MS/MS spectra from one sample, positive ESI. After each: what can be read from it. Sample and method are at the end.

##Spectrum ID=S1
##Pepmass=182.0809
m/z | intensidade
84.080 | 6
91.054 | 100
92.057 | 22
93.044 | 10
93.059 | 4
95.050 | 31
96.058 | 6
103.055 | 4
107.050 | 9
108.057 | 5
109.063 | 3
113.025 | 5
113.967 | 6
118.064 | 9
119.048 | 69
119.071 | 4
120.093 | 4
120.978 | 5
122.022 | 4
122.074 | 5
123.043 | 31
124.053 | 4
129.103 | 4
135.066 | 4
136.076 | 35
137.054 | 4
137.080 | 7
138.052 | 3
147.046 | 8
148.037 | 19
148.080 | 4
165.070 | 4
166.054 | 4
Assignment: Likely Tyrosine, NC(Cc1ccc(O)cc1)C(=O)O (C9H11NO3, [M+H]+). Class: Carboxylic acids and derivatives. A better scan would help confirm this. tR 0.4 min.
Chance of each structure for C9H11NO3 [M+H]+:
Tyrosine, NC(Cc1ccc(O)cc1)C(=O)O: 0.83
none of these: 0.17
Assigned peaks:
84.080 C5H10N+ (loss of C4H2O3)
91.054 C7H7+ benzyl/tropylium
95.050 C6H7O+ (piece *c1ccc(O)cc1)
103.055 C8H7+ (loss of CH5NO3)
119.048 C8H7O+ (loss of CH5NO2)
123.043 C7H7O2+ (loss of C2H5NO)
136.076 C8H10NO+ tyrosine immonium

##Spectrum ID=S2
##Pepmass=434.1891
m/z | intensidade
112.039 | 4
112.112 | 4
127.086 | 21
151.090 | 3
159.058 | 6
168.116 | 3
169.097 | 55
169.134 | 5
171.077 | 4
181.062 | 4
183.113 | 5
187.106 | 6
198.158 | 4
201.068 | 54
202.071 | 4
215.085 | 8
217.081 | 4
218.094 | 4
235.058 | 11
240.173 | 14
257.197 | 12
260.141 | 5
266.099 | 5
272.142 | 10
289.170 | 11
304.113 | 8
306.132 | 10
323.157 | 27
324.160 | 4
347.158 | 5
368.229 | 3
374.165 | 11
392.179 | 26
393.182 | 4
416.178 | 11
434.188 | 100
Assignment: Likely formula C17H31N5O4S2 ([M+H]+, ion C17H32N5O4S2+). tR 0.4 min.
Assigned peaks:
112.039 C5H6NO2+
112.112 C7H14N+
127.086 C6H11N2O+
151.090 C5H15N2OS+
159.058 C6H11N2OS+
169.097 C8H13N2O2+
169.134 C9H17N2O+
171.077 C7H11N2O3+
183.113 C9H15N2O2+
201.068 C8H13N2O2S+
235.058 C10H9N3O4+•
257.197 C12H25N4O2+
260.141 C11H22N3O2S+
266.099 C9H20N3O2S2+
272.142 C12H22N3O2S+
289.170 C12H25N4O2S+
323.157 C12H27N4O2S2+
368.229 C17H30N5O4+ (loss of H2S2)
416.178 C17H30N5O3S2+ (loss of H2O)
434.188 C17H32N5O4S2+ precursor

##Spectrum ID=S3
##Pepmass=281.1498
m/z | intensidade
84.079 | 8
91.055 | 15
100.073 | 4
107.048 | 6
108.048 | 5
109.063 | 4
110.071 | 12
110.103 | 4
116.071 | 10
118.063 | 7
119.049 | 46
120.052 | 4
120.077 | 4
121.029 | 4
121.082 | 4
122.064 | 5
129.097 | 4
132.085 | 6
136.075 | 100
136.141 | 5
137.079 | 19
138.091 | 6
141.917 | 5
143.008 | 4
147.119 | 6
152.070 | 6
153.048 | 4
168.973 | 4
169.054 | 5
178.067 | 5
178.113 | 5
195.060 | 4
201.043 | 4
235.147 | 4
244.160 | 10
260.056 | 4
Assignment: [M+H]+ of C14H20N2O4; a weak lead is Tyrosyl-Valine, CC(C)C(NC(=O)C(N)Cc1ccc(O)cc1)C(=O)O or something close to it. Class: Carboxylic acids and derivatives. tR 0.6 min.
Assigned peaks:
116.071 C5H10NO2+
119.049 C8H7O+
136.075 C8H10NO+
138.091 C8H12NO+
143.008 C4H3N2O4+
152.070 C8H10NO2+

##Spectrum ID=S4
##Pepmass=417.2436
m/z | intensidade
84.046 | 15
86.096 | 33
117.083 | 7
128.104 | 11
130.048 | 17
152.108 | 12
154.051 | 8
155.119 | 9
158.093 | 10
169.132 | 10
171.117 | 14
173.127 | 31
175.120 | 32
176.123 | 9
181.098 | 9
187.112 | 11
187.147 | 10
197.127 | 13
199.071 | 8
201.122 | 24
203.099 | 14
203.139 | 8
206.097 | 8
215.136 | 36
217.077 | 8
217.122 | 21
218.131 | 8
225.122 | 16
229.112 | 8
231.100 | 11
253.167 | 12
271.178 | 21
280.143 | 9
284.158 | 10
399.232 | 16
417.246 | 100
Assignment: Neutral losses: H2O to 399.232. Small ions: 171.117 C13H15+, 86.096 C5H12N+. Often a marker: 86.096 (leucine or isoleucine immonium); isomers are possible. tR 0.7 min.

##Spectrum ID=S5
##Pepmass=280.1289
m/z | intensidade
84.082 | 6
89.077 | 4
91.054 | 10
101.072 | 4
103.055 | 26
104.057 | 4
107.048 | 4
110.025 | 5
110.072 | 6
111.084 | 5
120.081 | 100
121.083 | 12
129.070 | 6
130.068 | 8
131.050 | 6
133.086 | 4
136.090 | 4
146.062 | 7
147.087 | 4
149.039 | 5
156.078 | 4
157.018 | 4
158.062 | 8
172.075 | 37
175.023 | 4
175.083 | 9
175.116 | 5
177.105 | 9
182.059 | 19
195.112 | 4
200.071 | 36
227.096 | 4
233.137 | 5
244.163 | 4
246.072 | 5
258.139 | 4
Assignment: [M+H]+ of C13H17N3O4; probably asparaginyl-phenylalanine, NC(=O)CC(N)C(=O)NC(Cc1ccccc1)C(=O)O or a near isomer. Class: Carboxylic acids and derivatives. tR 0.8 min.
Chance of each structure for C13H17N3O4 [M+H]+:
asparaginyl-phenylalanine, NC(=O)CC(N)C(=O)NC(Cc1ccccc1)C(=O)O: 0.33
none of these: 0.67
Assigned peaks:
91.054 C7H7+
103.055 C8H7+
110.072 C5H8N3+
120.081 C8H10N+
129.070 C10H9+
131.050 C9H7O+
172.075 C11H10NO+
182.059 C12H8NO+ (loss of CH10N2O3)

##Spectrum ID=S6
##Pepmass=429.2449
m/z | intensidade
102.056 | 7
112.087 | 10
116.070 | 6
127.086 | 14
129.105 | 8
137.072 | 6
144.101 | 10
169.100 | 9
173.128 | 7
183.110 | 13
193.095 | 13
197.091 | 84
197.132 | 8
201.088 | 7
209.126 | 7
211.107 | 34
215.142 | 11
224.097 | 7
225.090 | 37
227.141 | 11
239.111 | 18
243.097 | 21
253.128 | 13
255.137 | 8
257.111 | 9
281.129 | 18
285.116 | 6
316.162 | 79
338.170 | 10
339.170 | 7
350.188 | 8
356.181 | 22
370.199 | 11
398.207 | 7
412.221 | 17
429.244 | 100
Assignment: Small ions: 127.086 C6H11N2O+, 116.070 C5H10NO2+, 112.087 C5H10N3+. tR 1.0 min.

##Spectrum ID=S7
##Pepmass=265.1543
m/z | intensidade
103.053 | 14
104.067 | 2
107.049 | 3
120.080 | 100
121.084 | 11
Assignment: Likely formula C14H20N2O3 ([M+H]+, ion C14H21N2O3+). Class: Carboxylic acids and derivatives. A better scan would help confirm this. tR 1.3 min.
Chance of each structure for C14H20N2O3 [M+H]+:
2-(butylcarbamoylamino)-3-phenylpropanoic acid, CCCCNC(=O)NC(Cc1ccccc1)C(=O)O: 0.12
none of these: 0.88
Assigned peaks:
103.053 C8H7+
120.080 C8H10N+

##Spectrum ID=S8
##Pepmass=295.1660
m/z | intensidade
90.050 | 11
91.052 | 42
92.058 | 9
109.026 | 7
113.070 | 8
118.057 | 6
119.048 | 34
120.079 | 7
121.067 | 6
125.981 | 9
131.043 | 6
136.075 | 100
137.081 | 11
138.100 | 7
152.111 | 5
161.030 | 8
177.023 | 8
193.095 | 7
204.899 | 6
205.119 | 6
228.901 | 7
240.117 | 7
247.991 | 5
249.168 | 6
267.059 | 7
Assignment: Likely formula C15H22N2O4 ([M+H]+, ion C15H23N2O4+). Class: Carboxylic acids and derivatives. A better scan would help confirm this. tR 1.7 min.
Assigned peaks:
113.070 C5H9N2O+
119.048 C8H7O+
125.981 C4NO4+
136.075 C8H10NO+
137.081 C5H13O4+
205.119 C8H17N2O4+ (loss of C7H6)

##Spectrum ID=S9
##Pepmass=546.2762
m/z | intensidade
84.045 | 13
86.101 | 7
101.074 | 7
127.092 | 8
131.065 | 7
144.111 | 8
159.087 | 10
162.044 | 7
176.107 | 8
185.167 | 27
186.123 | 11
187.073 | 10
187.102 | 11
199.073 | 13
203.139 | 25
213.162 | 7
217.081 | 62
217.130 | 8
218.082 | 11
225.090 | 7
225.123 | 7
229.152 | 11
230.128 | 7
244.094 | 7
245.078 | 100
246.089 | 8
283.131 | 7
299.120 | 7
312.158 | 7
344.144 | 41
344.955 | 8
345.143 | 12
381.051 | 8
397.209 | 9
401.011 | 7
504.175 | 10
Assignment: Ion formula probably C23H40N5O10+. tR 2.2 min.

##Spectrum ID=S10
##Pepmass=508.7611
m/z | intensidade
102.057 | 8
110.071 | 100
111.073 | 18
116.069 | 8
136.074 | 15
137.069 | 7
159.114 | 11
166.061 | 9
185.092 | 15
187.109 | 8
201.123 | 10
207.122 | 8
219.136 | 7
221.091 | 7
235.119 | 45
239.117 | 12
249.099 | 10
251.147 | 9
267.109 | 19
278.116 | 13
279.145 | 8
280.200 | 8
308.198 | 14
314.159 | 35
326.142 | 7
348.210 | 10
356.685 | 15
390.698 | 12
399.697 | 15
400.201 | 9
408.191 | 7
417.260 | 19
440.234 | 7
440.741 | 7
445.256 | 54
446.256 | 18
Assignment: Small ions: 110.071 C5H8N3+. Often a marker: 110.071 (histidine immonium); isomers are possible. tR 2.4 min.

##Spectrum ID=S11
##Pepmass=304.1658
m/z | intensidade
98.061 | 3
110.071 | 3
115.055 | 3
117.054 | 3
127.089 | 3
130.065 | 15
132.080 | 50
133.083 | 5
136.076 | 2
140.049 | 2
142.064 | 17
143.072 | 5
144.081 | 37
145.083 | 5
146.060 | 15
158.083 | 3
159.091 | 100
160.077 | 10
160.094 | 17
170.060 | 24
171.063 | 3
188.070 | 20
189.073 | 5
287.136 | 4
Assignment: [M+H]+ of C16H21N3O3; a weak lead is tryptophylvaline, CC(C)C(NC(=O)C(N)Cc1c[nH]c2ccccc12)C(=O)O or something close to it. Class: Carboxylic acids and derivatives. tR 2.4 min.
Chance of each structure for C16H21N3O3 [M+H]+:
tryptophylvaline, CC(C)C(NC(=O)C(N)Cc1c[nH]c2ccccc12)C(=O)O: 0.51
none of these: 0.49
Assigned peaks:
130.065 C9H8N+
132.080 C9H10N+
142.064 C10H8N+
144.081 C10H10N+
146.060 C9H8NO+
159.091 C10H11N2+
170.060 C11H8NO+
188.070 C11H10NO2+

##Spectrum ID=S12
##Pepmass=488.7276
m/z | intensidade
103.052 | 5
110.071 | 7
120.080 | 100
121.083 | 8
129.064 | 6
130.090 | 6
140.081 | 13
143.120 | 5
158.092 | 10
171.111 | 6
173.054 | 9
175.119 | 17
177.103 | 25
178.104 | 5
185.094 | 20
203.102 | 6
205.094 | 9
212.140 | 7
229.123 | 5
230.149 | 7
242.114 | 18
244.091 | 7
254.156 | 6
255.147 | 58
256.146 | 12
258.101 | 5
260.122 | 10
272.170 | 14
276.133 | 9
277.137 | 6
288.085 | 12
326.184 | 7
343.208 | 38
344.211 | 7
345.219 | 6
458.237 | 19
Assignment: Small ions: 158.092 C6H12N3O2+, 140.081 C6H10N3O+, 110.071 C5H8N3+. tR 2.4 min.

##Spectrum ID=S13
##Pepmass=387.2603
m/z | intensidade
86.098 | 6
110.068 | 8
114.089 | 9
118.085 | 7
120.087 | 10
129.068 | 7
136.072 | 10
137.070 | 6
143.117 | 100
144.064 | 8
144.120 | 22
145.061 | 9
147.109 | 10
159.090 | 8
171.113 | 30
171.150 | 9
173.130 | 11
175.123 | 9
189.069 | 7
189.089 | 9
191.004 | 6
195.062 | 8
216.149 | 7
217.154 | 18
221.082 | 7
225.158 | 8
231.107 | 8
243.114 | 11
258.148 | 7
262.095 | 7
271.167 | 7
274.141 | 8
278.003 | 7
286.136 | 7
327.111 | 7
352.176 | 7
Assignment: Small ions: 171.113 C8H15N2O2+, 145.061 C5H9N2O3+, 143.117 C7H15N2O+. tR 2.5 min.

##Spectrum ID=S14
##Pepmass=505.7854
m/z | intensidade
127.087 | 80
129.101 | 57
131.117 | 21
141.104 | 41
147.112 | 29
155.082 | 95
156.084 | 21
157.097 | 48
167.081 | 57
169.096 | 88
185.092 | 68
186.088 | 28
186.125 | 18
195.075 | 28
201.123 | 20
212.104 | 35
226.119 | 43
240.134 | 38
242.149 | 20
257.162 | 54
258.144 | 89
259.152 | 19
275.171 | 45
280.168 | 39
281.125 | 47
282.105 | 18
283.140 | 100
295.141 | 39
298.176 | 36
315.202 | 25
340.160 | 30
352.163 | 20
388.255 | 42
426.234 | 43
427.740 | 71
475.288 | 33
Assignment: Small ions: 157.097 C7H13N2O2+, 155.082 C7H11N2O2+, 127.087 C6H11N2O+. tR 2.5 min.

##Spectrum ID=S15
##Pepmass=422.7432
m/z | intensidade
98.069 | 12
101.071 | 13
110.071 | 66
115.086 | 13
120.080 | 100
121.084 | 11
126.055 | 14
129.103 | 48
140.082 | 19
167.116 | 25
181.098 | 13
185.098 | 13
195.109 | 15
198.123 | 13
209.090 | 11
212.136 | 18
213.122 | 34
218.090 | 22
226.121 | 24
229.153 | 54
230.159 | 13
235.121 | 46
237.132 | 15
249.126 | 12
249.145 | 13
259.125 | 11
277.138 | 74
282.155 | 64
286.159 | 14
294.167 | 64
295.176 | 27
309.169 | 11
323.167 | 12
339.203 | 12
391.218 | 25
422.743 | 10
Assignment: Small ions: 140.082 C6H10N3O+, 126.055 C6H8NO2+, 120.080 C8H10N+, 115.086 C5H11N2O+, 110.071 C5H8N3+, 101.071 C4H9N2O+. Often a marker: 120.080 (phenylalanine immonium), 110.071 (histidine immonium); isomers are possible. tR 2.6 min.

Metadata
Source: Mus musculus
MS platform: impact
This injection: extract: methanol-water (1:1); method: C18 RP-UHPLC, Bruker Maxis Impact, positive ESI; material: caecum tissue; health: healthy
Study: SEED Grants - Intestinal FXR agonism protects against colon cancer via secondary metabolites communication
